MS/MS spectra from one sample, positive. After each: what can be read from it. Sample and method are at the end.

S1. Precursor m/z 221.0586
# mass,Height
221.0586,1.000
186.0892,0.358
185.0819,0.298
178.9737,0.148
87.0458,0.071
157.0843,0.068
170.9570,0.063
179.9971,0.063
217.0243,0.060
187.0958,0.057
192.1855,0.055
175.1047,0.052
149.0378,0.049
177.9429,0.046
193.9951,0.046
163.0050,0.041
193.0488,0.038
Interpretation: Ion formula probably C10H10ClN4+. The call may need more than this one scan. RT = 0.3 min

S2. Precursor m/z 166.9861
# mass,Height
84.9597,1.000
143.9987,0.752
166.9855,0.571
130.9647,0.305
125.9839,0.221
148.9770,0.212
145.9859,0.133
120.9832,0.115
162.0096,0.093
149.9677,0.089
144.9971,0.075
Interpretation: Reads as inorganic or metal-containing ion. (p = 0.80). RT = 1.7 min

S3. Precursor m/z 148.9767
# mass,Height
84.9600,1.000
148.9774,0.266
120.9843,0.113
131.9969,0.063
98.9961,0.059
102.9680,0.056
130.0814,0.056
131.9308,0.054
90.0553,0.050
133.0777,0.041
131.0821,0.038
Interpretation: Probably not a sample metabolite as such: iron adduct ion, FeC2H7NO3+. (p = 0.96). RT = 2.3 min

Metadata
Organism or sample type: Mus musculus
Mass spectrometer: Bruker impact HD (Q-TOF)
Preparation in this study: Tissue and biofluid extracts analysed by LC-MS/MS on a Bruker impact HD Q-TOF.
This injection: time: embryonic day 17.5; treatment: poly(I:C) (maternal immune stimulation); material: urine
Data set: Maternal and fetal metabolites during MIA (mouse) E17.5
